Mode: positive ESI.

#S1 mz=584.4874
479.4102 / 66 (C30H55O4+ (loss of C4H11NO2)), 395.3152 / 36 (C24H43O4+ (loss of C10H23NO2)), 299.2207 / 89 (C17H31O4+), 285.2050 / 100 (C16H29O4+), 95.0856 / 45 (C7H11+), 81.0700 / 42 (C6H9+), 71.0858 / 58 (C5H11+), 71.0495 / 66 (C4H7O+), 59.0495 / 66 (C3H7O+), 57.0703 / 47 (C4H9+)
Identity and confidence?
Best ion formula, uncertain: C34H66NO6+. Retention time: 626 s.

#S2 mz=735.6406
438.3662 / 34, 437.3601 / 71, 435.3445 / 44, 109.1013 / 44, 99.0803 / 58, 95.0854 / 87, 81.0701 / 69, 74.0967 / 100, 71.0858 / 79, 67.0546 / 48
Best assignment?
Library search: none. No formula scored well. Fragments with one fitting formula: 109.1013 C8H13+, 99.0803 C6H11O+, 95.0854 C7H11+, 81.0701 C6H9+, 74.0967 C4H12N+, 71.0858 C5H11+, 67.0546 C5H7+. Retention time: 645 s.

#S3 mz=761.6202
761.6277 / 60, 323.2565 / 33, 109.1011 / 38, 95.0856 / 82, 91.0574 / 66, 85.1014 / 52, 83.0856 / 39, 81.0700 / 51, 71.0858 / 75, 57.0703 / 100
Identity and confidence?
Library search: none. No formula scored well. Fragments with one fitting formula: 109.1011 C8H13+, 95.0856 C7H11+, 85.1014 C6H13+, 83.0856 C6H11+, 81.0700 C6H9+, 71.0858 C5H11+, 57.0703 C4H9+. Retention time: 620 s.

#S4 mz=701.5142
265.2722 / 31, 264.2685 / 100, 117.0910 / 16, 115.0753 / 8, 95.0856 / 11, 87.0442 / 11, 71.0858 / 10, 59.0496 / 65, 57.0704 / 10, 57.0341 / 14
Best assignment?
Best ion formula, uncertain: C41H74KO6+. This ion alone may not settle the call. Much of the strong signal is not assigned to this ion. Retention time: 586 s.

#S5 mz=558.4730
425.3630 / 46 (C26H49O4+ (loss of C6H15NO2)), 369.3012 / 47 (C22H41O4+ (loss of C10H23NO2)), 313.2379 / 39 (C18H33O4+), 299.2216 / 100 (C17H31O4+), 127.1115 / 39 (C8H15O+), 99.0804 / 48 (C6H11O+), 95.0854 / 38 (C7H11+), 71.0858 / 72 (C5H11+), 71.0495 / 41 (C4H7O+), 57.0703 / 93 (C4H9+)
What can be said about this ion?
Best ion formula, uncertain: C32H64NO6+. Retention time: 622 s.

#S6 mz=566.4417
461.3635 / 21 (C29H49O4+ (loss of C4H11NO2)), 405.3005 / 28 (C25H41O4+ (loss of C8H19NO2)), 271.1905 / 100 (C15H27O4+), 127.1119 / 45 (C8H15O+), 121.1012 / 19 (C9H13+), 109.1013 / 19 (C8H13+), 95.0857 / 21 (C7H11+), 93.0700 / 20 (C7H9+), 71.0495 / 50 (C4H7O+), 57.0704 / 54 (C4H9+)
What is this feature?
Best ion formula, uncertain: C33H60NO6+. Retention time: 590 s.

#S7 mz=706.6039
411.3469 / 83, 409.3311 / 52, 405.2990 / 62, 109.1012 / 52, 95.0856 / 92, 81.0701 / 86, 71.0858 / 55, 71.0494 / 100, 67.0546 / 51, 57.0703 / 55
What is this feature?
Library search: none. No formula scored well. Fragments with one fitting formula: 109.1012 C8H13+, 95.0856 C7H11+, 81.0701 C6H9+, 71.0858 C5H11+, 71.0494 C4H7O+, 67.0546 C5H7+, 57.0703 C4H9+. Retention time: 602 s.

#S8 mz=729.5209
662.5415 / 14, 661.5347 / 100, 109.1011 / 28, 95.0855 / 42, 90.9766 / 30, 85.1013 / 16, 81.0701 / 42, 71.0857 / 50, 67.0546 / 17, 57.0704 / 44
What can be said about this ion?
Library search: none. No formula scored well. Fragments with one fitting formula: 109.1011 C8H13+, 95.0855 C7H11+, 85.1013 C6H13+, 81.0701 C6H9+, 71.0857 C5H11+, 67.0546 C5H7+, 57.0704 C4H9+. Retention time: 622 s.

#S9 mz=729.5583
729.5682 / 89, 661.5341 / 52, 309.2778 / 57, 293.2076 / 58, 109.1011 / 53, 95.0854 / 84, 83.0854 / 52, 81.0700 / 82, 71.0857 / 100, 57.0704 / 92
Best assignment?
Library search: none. No formula scored well. Fragments with one fitting formula: 109.1011 C8H13+, 95.0854 C7H11+, 83.0854 C6H11+, 81.0700 C6H9+, 71.0857 C5H11+, 57.0704 C4H9+. Retention time: 659 s.

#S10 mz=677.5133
485.3017 / 51, 295.2242 / 54, 109.1011 / 53 (C8H13+), 95.0854 / 100 (C7H11+), 83.0858 / 55 (C6H11+), 81.0700 / 79 (C6H9+), 71.0858 / 80 (C5H11+), 71.0495 / 93 (C4H7O+), 69.0702 / 51 (C5H9+), 57.0703 / 67 (C4H9+)
Best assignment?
Best ion formula, uncertain: C39H74KO6+. Retention time: 649 s.

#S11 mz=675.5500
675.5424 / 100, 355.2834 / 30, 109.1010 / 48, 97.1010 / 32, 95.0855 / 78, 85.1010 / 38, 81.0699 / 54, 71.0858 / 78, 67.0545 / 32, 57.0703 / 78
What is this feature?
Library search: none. Tentative formulas, best first: C37H75N2O8+ (score 0.10, explains 96%). Fragments with one fitting formula: 109.1010 C8H13+, 97.1010 C7H13+, 95.0855 C7H11+, 85.1010 C6H13+, 81.0699 C6H9+, 71.0858 C5H11+, 67.0545 C5H7+, 57.0703 C4H9+. Retention time: 660 s.

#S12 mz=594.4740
489.3923 / 25 (C31H53O4+ (loss of C4H11NO2)), 405.2995 / 28 (C25H41O4+ (loss of C10H23NO2)), 299.2211 / 100 (C17H31O4+), 155.1430 / 24 (C10H19O+), 95.0855 / 32 (C7H11+), 93.0700 / 19 (C7H9+), 81.0700 / 28 (C6H9+), 71.0858 / 29 (C5H11+), 71.0494 / 42 (C4H7O+), 57.0703 / 20 (C4H9+)
Annotation?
Best ion formula, uncertain: C35H64NO6+. Retention time: 602 s.

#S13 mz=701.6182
495.4399 / 16 (C31H59O4+), 401.3511 / 65 (C26H45N2O+), 384.3253 / 100 (C26H42NO+), 145.1012 / 14 (C11H13+), 131.0855 / 42 (C10H11+), 117.0700 / 26 (C9H9+), 105.0698 / 45 (C8H9+), 95.0853 / 26 (C7H11+), 81.0699 / 17 (C6H9+), 71.0858 / 27 (C5H11+)
Identity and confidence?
Best ion formula, uncertain: C44H81N2O4+. Retention time: 560 s.
Chance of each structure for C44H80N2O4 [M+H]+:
32% CCCCCCC(O)CCCCCCCCCCC(=O)NCc1cccc(CNC(=O)CCCCCCCCCCC(O)CCCCCC)c1
8% CCCCCCC(O)CCCCCCCCCCC(=O)NCc1ccc(CNC(=O)CCCCCCCCCCC(O)CCCCCC)cc1
3% CCC(O)CCCCCCCCCCCCCCC(=O)NCc1cccc(CNC(=O)CCCCCCCCCCCCCCC(O)CC)c1
3% CCCC(O)CCCCCCCCCCCCCC(=O)NCc1cccc(CNC(=O)CCCCCCCCCCCCCC(O)CCC)c1
54% something else

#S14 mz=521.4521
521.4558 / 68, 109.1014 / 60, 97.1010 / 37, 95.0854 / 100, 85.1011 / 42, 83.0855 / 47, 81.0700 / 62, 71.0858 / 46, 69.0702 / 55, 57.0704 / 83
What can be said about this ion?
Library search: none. Tentative formulas, best first: C28H61N2O6+ (score 0.10, explains 95%). Fragments with one fitting formula: 109.1014 C8H13+, 97.1010 C7H13+, 95.0854 C7H11+, 85.1011 C6H13+, 83.0855 C6H11+, 81.0700 C6H9+, 71.0858 C5H11+, 69.0702 C5H9+, 57.0704 C4H9+. Retention time: 673 s.

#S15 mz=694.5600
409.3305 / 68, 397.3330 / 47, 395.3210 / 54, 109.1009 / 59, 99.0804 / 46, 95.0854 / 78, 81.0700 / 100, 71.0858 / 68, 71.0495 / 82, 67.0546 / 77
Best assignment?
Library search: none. Tentative formulas, best first: C41H76NO7+ (score 0.60, explains 90%). The first would be C41H75NO7 as [M+H]+. If C41H76NO7+: assigned ions: 409.3305 C25H45O4+, 109.1009 C8H13+, 99.0804 C6H11O+, 95.0854 C7H11+, 81.0700 C6H9+, 71.0858 C5H11+, 71.0495 C4H7O+, 67.0546 C5H7+. Retention time: 623 s.

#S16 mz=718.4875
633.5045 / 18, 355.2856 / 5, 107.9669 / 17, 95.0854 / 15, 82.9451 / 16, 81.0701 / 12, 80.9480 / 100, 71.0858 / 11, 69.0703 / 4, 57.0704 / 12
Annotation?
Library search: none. No formula scored well. Fragments with one fitting formula: 95.0854 C7H11+, 81.0701 C6H9+, 71.0858 C5H11+, 57.0704 C4H9+. Retention time: 572 s.

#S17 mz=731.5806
731.5778 / 84 (C43H80NaO7+ (precursor)), 183.0990 / 47 (C8H16NaO3+), 109.1011 / 63 (C8H13+), 95.0855 / 100 (C7H11+), 85.1011 / 37 (C6H13+), 83.0855 / 39 (C6H11+), 81.0700 / 55 (C6H9+), 71.0858 / 54 (C5H11+), 67.0545 / 38 (C5H7+), 57.0703 / 62 (C4H9+)
What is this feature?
Best ion formula, uncertain: C43H80NaO7+. Retention time: 578 s.

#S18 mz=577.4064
489.3555 / 64, 321.1677 / 60 (C16H26NaO5+), 293.2098 / 58 (C16H30NaO3+), 195.0989 / 100 (C9H16NaO3+), 109.1012 / 81 (C8H13+), 95.0856 / 83 (C7H11+), 81.0701 / 84 (C6H9+), 71.0861 / 59 (C5H11+), 67.0548 / 59 (C5H7+), 57.0703 / 79 (C4H9+)
Annotation?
Best ion formula, uncertain: C32H58NaO7+. Retention time: 585 s.

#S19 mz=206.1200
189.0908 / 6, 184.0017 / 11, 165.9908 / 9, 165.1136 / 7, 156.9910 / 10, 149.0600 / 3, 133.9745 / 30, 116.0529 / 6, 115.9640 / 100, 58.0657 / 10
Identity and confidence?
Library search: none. No formula scored well. Fragments with one fitting formula: 58.0657 C3H8N+. Retention time: 616 s.

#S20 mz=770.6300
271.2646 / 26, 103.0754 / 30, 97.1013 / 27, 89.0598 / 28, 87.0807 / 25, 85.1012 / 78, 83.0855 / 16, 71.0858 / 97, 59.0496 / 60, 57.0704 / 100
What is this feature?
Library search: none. No formula scored well. Fragments with one fitting formula: 103.0754 C5H11O2+, 97.1013 C7H13+, 89.0598 C4H9O2+, 87.0807 C5H11O+, 85.1012 C6H13+, 83.0855 C6H11+, 71.0858 C5H11+, 59.0496 C3H7O+, 57.0704 C4H9+. Commonly read as 89.0598 (polyethylene glycol unit), though other structures fit. Retention time: 587 s.

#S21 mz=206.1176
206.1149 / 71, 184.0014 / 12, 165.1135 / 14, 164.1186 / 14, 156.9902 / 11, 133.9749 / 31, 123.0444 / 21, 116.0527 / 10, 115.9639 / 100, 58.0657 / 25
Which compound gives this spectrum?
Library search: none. No formula scored well. Fragments with one fitting formula: 165.1135 C8H13N4+, 123.0444 C7H7O2+, 58.0657 C3H8N+. Retention time: 649 s.

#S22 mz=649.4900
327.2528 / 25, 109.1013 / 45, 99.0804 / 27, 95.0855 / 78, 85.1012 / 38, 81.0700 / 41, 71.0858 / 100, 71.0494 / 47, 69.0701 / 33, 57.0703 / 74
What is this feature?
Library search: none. No formula scored well. Fragments with one fitting formula: 109.1013 C8H13+, 99.0804 C6H11O+, 95.0855 C7H11+, 85.1012 C6H13+, 81.0700 C6H9+, 71.0858 C5H11+, 71.0494 C4H7O+, 69.0701 C5H9+, 57.0703 C4H9+. Retention time: 609 s.

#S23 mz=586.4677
481.3892 / 84 (C29H53O5+ (loss of C4H11NO2)), 299.2214 / 81 (C17H31O4+), 271.1902 / 100 (C15H27O4+), 127.1118 / 40 (C8H15O+), 109.1009 / 40 (C8H13+), 99.0804 / 36 (C6H11O+), 95.0857 / 49 (C7H11+), 71.0859 / 47 (C5H11+), 71.0495 / 54 (C4H7O+), 57.0704 / 68 (C4H9+)
Which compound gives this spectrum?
Best ion formula, uncertain: C33H64NO7+. Retention time: 582 s.

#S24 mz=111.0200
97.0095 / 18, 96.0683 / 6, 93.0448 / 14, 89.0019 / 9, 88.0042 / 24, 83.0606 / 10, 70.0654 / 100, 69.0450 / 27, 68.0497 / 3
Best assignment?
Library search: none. No formula scored well. Retention time: 677 s.

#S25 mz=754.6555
509.4216 / 36 (C31H57O5+), 481.3881 / 37 (C29H53O5+), 439.3775 / 100 (C27H51O4+), 109.1011 / 31 (C8H13+), 95.0855 / 48 (C7H11+), 85.1014 / 28 (C6H13+), 83.0856 / 37 (C6H11+), 81.0701 / 46 (C6H9+), 71.0858 / 59 (C5H11+), 57.0703 / 74 (C4H9+)
Best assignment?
Best ion formula, uncertain: C45H88NO7+. Retention time: 609 s.

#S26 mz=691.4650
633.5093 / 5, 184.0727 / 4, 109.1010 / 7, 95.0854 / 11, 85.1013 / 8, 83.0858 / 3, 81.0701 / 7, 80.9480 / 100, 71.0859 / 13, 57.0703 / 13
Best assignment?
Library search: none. No formula scored well. Fragments with one fitting formula: 109.1010 C8H13+, 95.0854 C7H11+, 85.1013 C6H13+, 81.0701 C6H9+, 71.0859 C5H11+, 57.0703 C4H9+. Retention time: 567 s.

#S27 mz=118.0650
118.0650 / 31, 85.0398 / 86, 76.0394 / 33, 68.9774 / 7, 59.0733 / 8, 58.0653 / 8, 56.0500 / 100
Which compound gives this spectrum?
Best ion formula, uncertain: C8H8N+. Retention time: 667 s.

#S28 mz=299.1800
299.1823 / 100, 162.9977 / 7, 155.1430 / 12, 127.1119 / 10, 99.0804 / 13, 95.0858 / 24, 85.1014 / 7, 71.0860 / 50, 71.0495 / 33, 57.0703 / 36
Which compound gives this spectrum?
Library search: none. No formula scored well. Fragments with one fitting formula: 155.1430 C10H19O+, 127.1119 C8H15O+, 99.0804 C6H11O+, 95.0858 C7H11+, 85.1014 C6H13+, 71.0860 C5H11+, 71.0495 C4H7O+, 57.0703 C4H9+. Retention time: 611 s.

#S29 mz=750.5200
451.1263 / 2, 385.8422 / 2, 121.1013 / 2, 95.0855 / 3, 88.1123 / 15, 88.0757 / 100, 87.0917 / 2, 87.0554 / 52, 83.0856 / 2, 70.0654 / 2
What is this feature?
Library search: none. No formula scored well. Fragments with one fitting formula: 88.1123 C5H14N+, 88.0757 C4H10NO+, 87.0554 C3H7N2O+. Retention time: 648 s.

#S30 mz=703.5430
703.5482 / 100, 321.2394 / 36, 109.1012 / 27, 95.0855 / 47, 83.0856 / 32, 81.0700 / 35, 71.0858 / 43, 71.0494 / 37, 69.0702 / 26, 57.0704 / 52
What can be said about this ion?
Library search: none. No formula scored well. Fragments with one fitting formula: 109.1012 C8H13+, 95.0855 C7H11+, 83.0856 C6H11+, 81.0700 C6H9+, 71.0858 C5H11+, 71.0494 C4H7O+, 69.0702 C5H9+, 57.0704 C4H9+. Retention time: 646 s.

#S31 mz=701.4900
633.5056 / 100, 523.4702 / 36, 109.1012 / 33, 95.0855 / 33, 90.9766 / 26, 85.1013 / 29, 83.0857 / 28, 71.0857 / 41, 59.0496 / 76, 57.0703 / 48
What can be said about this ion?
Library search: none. No formula scored well. Fragments with one fitting formula: 109.1012 C8H13+, 95.0855 C7H11+, 85.1013 C6H13+, 83.0857 C6H11+, 71.0857 C5H11+, 59.0496 C3H7O+, 57.0703 C4H9+. Retention time: 572 s.

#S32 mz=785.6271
785.6296 / 26 (C47H86NaO7+ (precursor)), 529.3875 / 16 (C31H54NaO5+), 319.2240 / 100 (C18H32NaO3+), 109.1013 / 21 (C8H13+), 95.0855 / 44 (C7H11+), 85.1013 / 17 (C6H13+), 83.0857 / 16 (C6H11+), 81.0700 / 37 (C6H9+), 71.0858 / 41 (C5H11+), 57.0704 / 39 (C4H9+)
Annotation?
Best ion formula, uncertain: C47H86NaO7+. This ion alone may not settle the call. Retention time: 632 s.

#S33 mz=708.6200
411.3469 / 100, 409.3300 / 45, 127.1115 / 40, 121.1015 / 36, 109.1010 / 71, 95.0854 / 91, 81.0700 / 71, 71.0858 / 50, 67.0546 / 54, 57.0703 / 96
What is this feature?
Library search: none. No formula scored well. Fragments with one fitting formula: 127.1115 C8H15O+, 121.1015 C9H13+, 109.1010 C8H13+, 95.0854 C7H11+, 81.0700 C6H9+, 71.0858 C5H11+, 67.0546 C5H7+, 57.0703 C4H9+. Retention time: 633 s.

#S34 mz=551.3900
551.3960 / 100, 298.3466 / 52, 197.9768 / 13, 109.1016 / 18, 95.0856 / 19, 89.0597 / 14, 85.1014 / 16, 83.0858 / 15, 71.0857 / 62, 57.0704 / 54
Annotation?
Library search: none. Tentative formulas, best first: C27H55N2O9+ (score 0.28, explains 70%). Fragments with one fitting formula: 109.1016 C8H13+, 95.0856 C7H11+, 89.0597 C4H9O2+, 85.1014 C6H13+, 83.0858 C6H11+, 71.0857 C5H11+, 57.0704 C4H9+. Commonly read as 89.0597 (polyethylene glycol unit), though other structures fit. Retention time: 556 s.

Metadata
Source given for the study: food fermentation metagenome
Instrument: Q Exactive
Preparation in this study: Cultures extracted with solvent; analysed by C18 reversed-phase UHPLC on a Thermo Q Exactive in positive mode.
Sample metadata: method: C18 RP-UHPLC positive, Q Exactive
Data set: cheese cultures - Jan 2018
Repository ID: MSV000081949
